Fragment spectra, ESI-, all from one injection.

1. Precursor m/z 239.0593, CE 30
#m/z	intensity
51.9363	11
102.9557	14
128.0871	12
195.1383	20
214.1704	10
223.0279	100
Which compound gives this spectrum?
Candidate ion formulas, none certain: C8H15O6S-, score 0.15. tR 1130 s.

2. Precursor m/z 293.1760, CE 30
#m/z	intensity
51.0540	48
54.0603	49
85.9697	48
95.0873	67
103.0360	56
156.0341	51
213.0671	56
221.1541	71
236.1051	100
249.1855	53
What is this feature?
Best ion formula, uncertain: C17H25O4-. Much of the strong signal is not assigned to this ion. tR 1153 s.

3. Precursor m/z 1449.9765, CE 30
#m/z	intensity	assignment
152.9947	34	C3H6O5P-
253.2164	7	C16H29O2-
279.2329	100	C18H31O2-
281.2484	20	C18H33O2-
302.8263	25
415.2257	15	C21H36O6P-
433.2355	11	C21H38O7P-
499.4780	7
782.8521	7
Best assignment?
Best ion formula, uncertain: C81H143O17P2-. This scan alone may not settle the call. tR 1130 s.

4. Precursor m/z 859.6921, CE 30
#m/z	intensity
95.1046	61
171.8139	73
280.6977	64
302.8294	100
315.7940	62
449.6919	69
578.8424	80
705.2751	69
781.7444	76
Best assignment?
Best ion formula, uncertain: C48H96N2O8P-. This scan alone may not settle the call. Much of the strong signal is not assigned to this ion. tR 1103 s.

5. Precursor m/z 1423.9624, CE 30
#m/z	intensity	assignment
152.9949	72	C3H6O5P-
253.2168	46	C16H29O2-
279.2328	100	C18H31O2-
281.2484	41	C18H33O2-
302.8252	40
345.4177	10
415.2248	22	C21H36O6P-
752.6930	11
814.8765	12
1329.9465	13
Annotation?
C79H141O17P2-; most likely C79H142O17P2 as [M-H]-. No structure assigned. Class: Glycerophospholipids. This scan alone may not settle the call. tR 1144 s.

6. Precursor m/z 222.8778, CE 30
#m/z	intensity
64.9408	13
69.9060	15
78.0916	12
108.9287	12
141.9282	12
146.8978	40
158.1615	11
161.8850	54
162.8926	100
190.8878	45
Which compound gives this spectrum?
Likely inorganic or metal-containing ion. tR 1121 s.

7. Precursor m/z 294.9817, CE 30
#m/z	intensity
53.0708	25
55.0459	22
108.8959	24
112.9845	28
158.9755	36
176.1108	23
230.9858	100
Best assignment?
Likely inorganic or metal-containing ion. tR 1128 s.

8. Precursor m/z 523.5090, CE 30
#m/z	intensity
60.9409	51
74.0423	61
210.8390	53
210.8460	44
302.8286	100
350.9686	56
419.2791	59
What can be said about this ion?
Likely inorganic or metal-containing ion. tR 1163 s.

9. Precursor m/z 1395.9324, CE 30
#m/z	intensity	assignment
152.9949	52	C3H6O5P-
253.2169	81	C16H29O2-
279.2328	100	C18H31O2-
302.8317	36
389.2104	13	C19H34O6P-
415.2246	15	C21H36O6P-
420.1484	8
713.1100	8
942.8088	9
1108.5950	8
Best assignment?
C77H137O17P2-; most likely C77H138O17P2 as [M-H]-. No structure assigned. Class: Glycerophospholipids. tR 1096 s.

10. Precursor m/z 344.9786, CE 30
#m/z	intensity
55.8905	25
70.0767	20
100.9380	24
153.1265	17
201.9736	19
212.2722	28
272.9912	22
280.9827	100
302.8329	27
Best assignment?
Likely inorganic or metal-containing ion. tR 1167 s.

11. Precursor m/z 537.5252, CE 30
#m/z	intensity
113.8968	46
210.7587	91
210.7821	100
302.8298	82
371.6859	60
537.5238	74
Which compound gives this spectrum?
Likely inorganic or metal-containing ion. tR 1129 s.

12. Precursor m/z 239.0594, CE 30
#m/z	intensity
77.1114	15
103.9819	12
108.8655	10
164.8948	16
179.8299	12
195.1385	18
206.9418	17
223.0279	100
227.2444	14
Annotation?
Candidate ion formulas, none certain: C8H15O6S-, score 0.08. The spectrum may be mixed. tR 1140 s.

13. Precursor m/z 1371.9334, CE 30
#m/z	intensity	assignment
152.9949	54	C3H6O5P-
227.2014	19	C14H27O2-
253.2171	100	C16H29O2-
279.2329	35	C18H31O2-
281.2480	29	C18H33O2-
302.8279	76
323.7464	14
389.2106	21	C26H29O3-
704.9447	26
1193.2665	14
Annotation?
C75H137O17P2-; most likely C75H138O17P2 as [M-H]-. No structure assigned. tR 1125 s.

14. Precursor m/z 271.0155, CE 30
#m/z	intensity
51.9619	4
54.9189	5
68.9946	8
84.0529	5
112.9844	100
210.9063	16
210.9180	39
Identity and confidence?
Likely inorganic or metal-containing ion. tR 1143 s.

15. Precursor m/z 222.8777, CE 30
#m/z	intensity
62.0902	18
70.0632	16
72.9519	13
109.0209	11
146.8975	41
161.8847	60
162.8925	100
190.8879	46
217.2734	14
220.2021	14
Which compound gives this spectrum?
Likely inorganic or metal-containing ion. tR 1100 s.

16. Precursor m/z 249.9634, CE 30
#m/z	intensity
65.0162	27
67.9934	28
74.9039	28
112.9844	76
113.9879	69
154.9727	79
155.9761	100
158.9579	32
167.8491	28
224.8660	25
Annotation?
Likely inorganic or metal-containing ion. The spectrum may be mixed. tR 1165 s.

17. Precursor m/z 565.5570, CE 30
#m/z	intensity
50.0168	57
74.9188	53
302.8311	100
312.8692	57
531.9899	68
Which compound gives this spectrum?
Likely inorganic or metal-containing ion. tR 1114 s.

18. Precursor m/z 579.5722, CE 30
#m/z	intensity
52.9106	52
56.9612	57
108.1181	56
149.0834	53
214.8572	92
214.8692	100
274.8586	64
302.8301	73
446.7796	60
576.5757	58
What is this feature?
Likely inorganic or metal-containing ion. tR 1155 s.

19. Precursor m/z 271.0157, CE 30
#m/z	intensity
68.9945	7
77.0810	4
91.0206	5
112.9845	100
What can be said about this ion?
Likely inorganic or metal-containing ion. tR 1163 s.

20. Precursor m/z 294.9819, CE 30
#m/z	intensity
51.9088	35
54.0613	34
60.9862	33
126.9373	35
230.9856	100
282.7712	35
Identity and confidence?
Likely inorganic or metal-containing ion. tR 1149 s.

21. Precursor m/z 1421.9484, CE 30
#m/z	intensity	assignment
152.9948	35	C3H6O5P-
253.2168	29	C16H29O2-
279.2328	100	C18H31O2-
302.8386	7
302.8506	6
415.2249	16	C21H36O6P-
433.2358	10	C21H38O7P-
500.8018	6
945.2020	7
1203.0173	6
Identity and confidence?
Best ion formula, uncertain: C79H139O17P2-. Class: Glycerophospholipids. tR 1102 s.

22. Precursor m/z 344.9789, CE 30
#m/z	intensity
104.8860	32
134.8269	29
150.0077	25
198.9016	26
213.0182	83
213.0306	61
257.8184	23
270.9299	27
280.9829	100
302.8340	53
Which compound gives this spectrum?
Likely inorganic or metal-containing ion. tR 1116 s.

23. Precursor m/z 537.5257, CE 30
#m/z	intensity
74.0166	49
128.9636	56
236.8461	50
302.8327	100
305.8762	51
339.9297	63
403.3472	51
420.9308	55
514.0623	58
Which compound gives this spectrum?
Likely inorganic or metal-containing ion. tR 1142 s.

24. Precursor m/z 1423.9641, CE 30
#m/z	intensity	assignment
152.9949	53	C3H6O5P-
253.2173	44	C16H29O2-
279.2328	100	C18H31O2-
281.2482	18	C18H33O2-
302.8365	7
302.8497	7
415.2259	18	C21H36O6P-
433.2369	8	C28H33O4-
847.7125	7
1023.4786	7
Identity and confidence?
C79H141O17P2-; most likely C79H142O17P2 as [M-H]-. No structure assigned. Class: Glycerophospholipids. tR 1124 s.

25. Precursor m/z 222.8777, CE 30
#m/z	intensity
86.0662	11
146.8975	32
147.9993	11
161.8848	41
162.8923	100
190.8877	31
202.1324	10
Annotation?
Likely inorganic or metal-containing ion. tR 1141 s.

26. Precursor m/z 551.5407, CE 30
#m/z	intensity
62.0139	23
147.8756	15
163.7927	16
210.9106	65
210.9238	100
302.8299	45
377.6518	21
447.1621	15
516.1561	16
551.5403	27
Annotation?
Likely inorganic or metal-containing ion. tR 1157 s.

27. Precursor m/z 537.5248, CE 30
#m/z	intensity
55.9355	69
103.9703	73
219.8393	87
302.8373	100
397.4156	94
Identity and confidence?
Likely inorganic or metal-containing ion. tR 1098 s.

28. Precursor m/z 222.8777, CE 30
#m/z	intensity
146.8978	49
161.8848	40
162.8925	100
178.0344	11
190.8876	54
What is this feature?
Likely inorganic or metal-containing ion. tR 1110 s.

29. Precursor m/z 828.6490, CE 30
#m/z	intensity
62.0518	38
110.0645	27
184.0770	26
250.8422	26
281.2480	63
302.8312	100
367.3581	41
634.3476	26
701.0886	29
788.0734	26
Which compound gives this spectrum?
Best ion formula, uncertain: C47H91NO8P-. Much of the strong signal is not assigned to this ion. tR 1091 s.

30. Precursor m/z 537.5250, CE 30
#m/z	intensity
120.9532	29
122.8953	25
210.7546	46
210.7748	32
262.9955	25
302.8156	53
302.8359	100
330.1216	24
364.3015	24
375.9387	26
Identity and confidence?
Likely inorganic or metal-containing ion. tR 1108 s.

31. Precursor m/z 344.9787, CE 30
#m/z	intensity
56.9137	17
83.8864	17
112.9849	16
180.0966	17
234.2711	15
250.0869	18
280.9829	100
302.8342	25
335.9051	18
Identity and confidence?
Likely inorganic or metal-containing ion. tR 1157 s.

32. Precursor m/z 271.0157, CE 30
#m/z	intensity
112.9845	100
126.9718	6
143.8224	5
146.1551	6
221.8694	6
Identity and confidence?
Likely inorganic or metal-containing ion. tR 1122 s.

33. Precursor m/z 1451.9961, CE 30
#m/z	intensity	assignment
152.9950	79	C3H6O5P-
214.9118	25
214.9225	21	C2O10P-
279.2330	100	C18H31O2-
280.2362	39
281.2484	65	C18H33O2-
282.2521	22
302.8303	39
415.2243	14	C21H36O6P-
804.1430	13
Best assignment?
Best ion formula, uncertain: C81H145O17P2-. Class: Glycerophospholipids. tR 1171 s.

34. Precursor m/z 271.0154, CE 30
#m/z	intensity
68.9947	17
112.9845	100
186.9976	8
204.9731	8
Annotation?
Likely inorganic or metal-containing ion. tR 1102 s.

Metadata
Instrument: Thermo Q Exactive HF-X Orbitrap
This injection: method: data-dependent MS2, negative mode; run type: pooled QC; material: Hep3B Cells; chromatography: Reversed phase; Thermo Accucore C30 (150 x 2.1mm,2.6um)
Title: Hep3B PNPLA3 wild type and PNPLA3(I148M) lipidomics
